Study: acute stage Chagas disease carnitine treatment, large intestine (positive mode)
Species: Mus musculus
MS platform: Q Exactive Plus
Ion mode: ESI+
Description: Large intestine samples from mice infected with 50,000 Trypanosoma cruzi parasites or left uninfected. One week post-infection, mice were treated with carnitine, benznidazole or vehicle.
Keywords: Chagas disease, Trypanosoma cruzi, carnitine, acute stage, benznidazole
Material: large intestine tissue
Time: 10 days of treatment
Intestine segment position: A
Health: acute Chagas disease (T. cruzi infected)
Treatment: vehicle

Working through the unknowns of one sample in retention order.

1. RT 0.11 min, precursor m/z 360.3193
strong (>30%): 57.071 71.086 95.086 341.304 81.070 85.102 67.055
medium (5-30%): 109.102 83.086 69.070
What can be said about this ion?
A weak lead: MG 18:0, C21H42O4, [M+H]+. What was isolated is the M+1 isotope of that ion. Confidence 0.61.

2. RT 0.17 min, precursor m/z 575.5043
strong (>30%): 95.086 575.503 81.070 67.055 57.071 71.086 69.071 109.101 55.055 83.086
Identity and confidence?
Fragments with one fitting formula: 109.101 C8H13+, 95.086 C7H11+, 83.086 C6H11+, 81.070 C6H9+, 71.086 C5H11+, 69.071 C5H9+, 67.055 C5H7+, 57.071 C4H9+, 55.055 C4H7+.

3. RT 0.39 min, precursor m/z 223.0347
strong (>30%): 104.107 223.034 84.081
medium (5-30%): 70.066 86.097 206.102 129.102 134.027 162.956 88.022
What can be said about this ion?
Not annotated.

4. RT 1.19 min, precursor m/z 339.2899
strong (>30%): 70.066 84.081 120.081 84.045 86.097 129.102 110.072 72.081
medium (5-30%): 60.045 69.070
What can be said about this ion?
Fragments with one fitting formula: 120.081 C8H10N+, 86.097 C5H12N+, 84.081 C5H10N+, 84.045 C4H6NO+, 72.081 C4H10N+, 70.066 C4H8N+, 69.070 C5H9+, 60.045 C2H6NO+. Possible markers: 120.081 (phenylalanine immonium), 86.097 (leucine or isoleucine immonium), 84.081 (lysine or pipecolate immonium).

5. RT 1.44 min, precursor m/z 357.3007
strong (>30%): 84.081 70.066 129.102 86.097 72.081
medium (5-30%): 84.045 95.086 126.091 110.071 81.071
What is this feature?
Fragments with one fitting formula: 110.071 C5H8N3+, 95.086 C7H11+, 86.097 C5H12N+, 84.081 C5H10N+, 84.045 C4H6NO+, 81.071 C6H9+, 72.081 C4H10N+, 70.066 C4H8N+. Possible markers: 110.071 (histidine immonium), 86.097 (leucine or isoleucine immonium), 84.081 (lysine or pipecolate immonium).

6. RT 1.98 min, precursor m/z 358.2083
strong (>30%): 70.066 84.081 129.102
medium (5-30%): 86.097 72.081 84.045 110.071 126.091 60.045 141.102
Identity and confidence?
Fragments with one fitting formula: 110.071 C5H8N3+, 86.097 C5H12N+, 84.081 C5H10N+, 84.045 C4H6NO+, 72.081 C4H10N+, 70.066 C4H8N+, 60.045 C2H6NO+. Possible markers: 86.097 (leucine or isoleucine immonium), 84.081 (lysine or pipecolate immonium), 84.045 (glutamate or glutamine fragment). Candidate ion formulas, none certain: C15H28N5O5+ 0.19.

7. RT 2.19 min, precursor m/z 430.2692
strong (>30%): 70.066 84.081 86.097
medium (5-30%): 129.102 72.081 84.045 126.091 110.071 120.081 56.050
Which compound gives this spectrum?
Fragments with one fitting formula: 120.081 C8H10N+, 86.097 C5H12N+, 84.081 C5H10N+, 84.045 C4H6NO+, 72.081 C4H10N+, 70.066 C4H8N+, 56.050 C3H6N+. Possible markers: 86.097 (leucine or isoleucine immonium), 84.081 (lysine or pipecolate immonium), 84.045 (glutamate or glutamine fragment). Candidate ion formulas, none certain: C24H36N3O4+ 0.16.

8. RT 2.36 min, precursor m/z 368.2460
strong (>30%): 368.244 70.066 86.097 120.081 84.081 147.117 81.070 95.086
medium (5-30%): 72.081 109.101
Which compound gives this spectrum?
Fragments with one fitting formula: 147.117 C11H15+, 120.081 C8H10N+, 109.101 C8H13+, 95.086 C7H11+, 86.097 C5H12N+, 84.081 C5H10N+, 81.070 C6H9+, 72.081 C4H10N+, 70.066 C4H8N+. Possible markers: 120.081 (phenylalanine immonium), 86.097 (leucine or isoleucine immonium), 84.081 (lysine or pipecolate immonium).

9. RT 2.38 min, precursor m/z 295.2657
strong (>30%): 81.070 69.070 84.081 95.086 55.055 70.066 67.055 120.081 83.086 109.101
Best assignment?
Fragments with one fitting formula: 95.086 C7H11+, 84.081 C5H10N+, 83.086 C6H11+, 81.070 C6H9+, 70.066 C4H8N+, 69.070 C5H9+, 67.055 C5H7+, 55.055 C4H7+. Possible markers: 84.081 (lysine or pipecolate immonium), 70.066 (proline immonium).

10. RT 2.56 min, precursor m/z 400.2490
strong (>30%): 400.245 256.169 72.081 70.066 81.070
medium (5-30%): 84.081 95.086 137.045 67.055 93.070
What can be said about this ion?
Candidate ion formulas, none certain: C24H34NO4+ 0.73. Top candidate: [M+H]+ of C24H33NO4. Under C24H34NO4+: peaks explained: 256.169 C17H22NO+, 95.086 C7H11+, 93.070 C7H9+, 84.081 C5H10N+, 81.070 C6H9+, 72.081 C4H10N+, 70.066 C4H8N+, 67.055 C5H7+.

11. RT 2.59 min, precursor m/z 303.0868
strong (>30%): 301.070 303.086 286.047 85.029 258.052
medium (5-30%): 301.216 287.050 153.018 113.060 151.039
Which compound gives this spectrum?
Likely formula C16H14O6 ([M+H]+, ion C16H15O6+). Confidence 0.94.
Peak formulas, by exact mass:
- m/z 85.029 C4H5O2+
- m/z 113.060 C6H9O2+
- m/z 151.039 C8H7O3+
- m/z 153.018 C7H5O4+
- m/z 258.052 C14H10O5+•
- m/z 303.086 C16H15O6+ precursor

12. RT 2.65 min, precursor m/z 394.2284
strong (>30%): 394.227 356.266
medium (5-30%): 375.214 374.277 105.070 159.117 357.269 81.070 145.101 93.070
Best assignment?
Fragments with one fitting formula: 159.117 C12H15+, 145.101 C11H13+, 105.070 C8H9+, 93.070 C7H9+, 81.070 C6H9+.

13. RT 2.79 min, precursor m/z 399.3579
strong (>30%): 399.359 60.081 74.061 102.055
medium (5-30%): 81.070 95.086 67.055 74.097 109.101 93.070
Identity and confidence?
Candidate ion formulas, none certain: C23H47N2O3+ 0.70. Top candidate: [M+H]+ of C23H46N2O3. Under C23H47N2O3+: fragment formulas: 109.101 C8H13+, 102.055 C4H8NO2+, 95.086 C7H11+, 93.070 C7H9+, 81.070 C6H9+, 74.097 C4H12N+, 74.061 C3H8NO+, 67.055 C5H7+, 60.081 C3H10N+.

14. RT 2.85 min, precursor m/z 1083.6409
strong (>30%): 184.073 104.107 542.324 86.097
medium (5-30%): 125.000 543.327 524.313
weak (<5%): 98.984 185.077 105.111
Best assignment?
Ion formula probably C56H97N2O14P2+. Confidence 0.77.
Peak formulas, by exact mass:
- m/z 86.097 C5H12N+
- m/z 98.984 H4O4P+
- m/z 104.107 C5H14NO+
- m/z 125.000 C2H6O4P+
- m/z 184.073 C5H15NO4P+

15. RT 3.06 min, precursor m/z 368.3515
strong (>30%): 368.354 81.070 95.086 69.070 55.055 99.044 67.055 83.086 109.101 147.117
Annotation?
Ion formula probably C23H46NO2+. Confidence 0.56.
Peak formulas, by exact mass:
- m/z 55.055 C4H7+
- m/z 67.055 C5H7+
- m/z 69.070 C5H9+
- m/z 81.070 C6H9+
- m/z 83.086 C6H11+
- m/z 95.086 C7H11+
- m/z 99.044 C5H7O2+
- m/z 109.101 C8H13+
- m/z 147.117 C11H15+
- m/z 368.354 C23H46NO2+ precursor

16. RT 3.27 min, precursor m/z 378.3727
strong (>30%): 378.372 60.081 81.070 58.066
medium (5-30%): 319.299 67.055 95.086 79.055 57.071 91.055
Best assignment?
Ion formula probably C25H48NO+. Confidence 0.67.
Peak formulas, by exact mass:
- m/z 57.071 C4H9+
- m/z 58.066 C3H8N+
- m/z 60.081 C3H10N+
- m/z 67.055 C5H7+
- m/z 79.055 C6H7+
- m/z 81.070 C6H9+
- m/z 91.055 C7H7+
- m/z 95.086 C7H11+
- m/z 319.299 C22H39O+
- m/z 378.372 C25H48NO+ precursor

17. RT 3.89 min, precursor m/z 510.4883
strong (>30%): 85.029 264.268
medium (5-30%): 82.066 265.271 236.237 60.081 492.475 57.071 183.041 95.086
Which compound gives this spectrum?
Likely formula C32H63NO3 ([M+H]+, ion C32H64NO3+). Class: Sphingolipids. Confidence 0.98.
Peak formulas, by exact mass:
- m/z 57.071 C4H9+
- m/z 60.081 C3H10N+
- m/z 82.066 C5H8N+
- m/z 85.029 C4H5O2+
- m/z 95.086 C7H11+
- m/z 236.237 C16H30N+
- m/z 264.268 C18H34N+

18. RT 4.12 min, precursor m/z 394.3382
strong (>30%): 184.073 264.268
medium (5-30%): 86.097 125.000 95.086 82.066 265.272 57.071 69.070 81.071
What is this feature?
Fragments with one fitting formula: 95.086 C7H11+, 86.097 C5H12N+, 82.066 C5H8N+, 81.071 C6H9+, 69.070 C5H9+, 57.071 C4H9+.

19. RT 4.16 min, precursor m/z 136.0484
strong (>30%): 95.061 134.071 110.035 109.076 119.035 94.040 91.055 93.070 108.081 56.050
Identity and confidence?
Fragments with one fitting formula: 56.050 C3H6N+.

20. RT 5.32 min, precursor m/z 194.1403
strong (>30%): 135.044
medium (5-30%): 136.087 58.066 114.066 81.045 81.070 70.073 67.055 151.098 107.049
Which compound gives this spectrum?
Likely formula C9H15N5 ([M+H]+, ion C9H16N5+). Confidence 0.84.
Candidates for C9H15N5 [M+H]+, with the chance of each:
- 0.29 Alvameline, CCn1nnc(C2=CCCN(C)C2)n1
- 0.71 none of these
Peak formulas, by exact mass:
- m/z 58.066 C3H8N+
- m/z 67.055 C5H7+
- m/z 81.045 C4H5N2+
- m/z 81.070 C6H9+
- m/z 136.087 C7H10N3+
- m/z 151.098 C7H11N4+

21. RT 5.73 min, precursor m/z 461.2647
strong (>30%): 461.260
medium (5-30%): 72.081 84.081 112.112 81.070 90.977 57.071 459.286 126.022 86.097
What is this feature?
Fragments with one fitting formula: 112.112 C7H14N+, 86.097 C5H12N+, 84.081 C5H10N+, 81.070 C6H9+, 72.081 C4H10N+, 57.071 C4H9+. Possible markers: 84.081 (lysine or pipecolate immonium). Candidate ion formulas, none certain: C25H37N2O6+ 0.26.

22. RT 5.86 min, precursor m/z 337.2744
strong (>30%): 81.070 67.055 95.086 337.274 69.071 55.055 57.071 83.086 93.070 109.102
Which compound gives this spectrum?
Fragments with one fitting formula: 109.102 C8H13+, 95.086 C7H11+, 93.070 C7H9+, 83.086 C6H11+, 81.070 C6H9+, 69.071 C5H9+, 67.055 C5H7+, 57.071 C4H9+, 55.055 C4H7+.

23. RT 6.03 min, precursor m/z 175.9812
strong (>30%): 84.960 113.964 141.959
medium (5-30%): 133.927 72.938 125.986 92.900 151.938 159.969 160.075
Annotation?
Likely inorganic or metal-containing ion. Confidence 0.80.
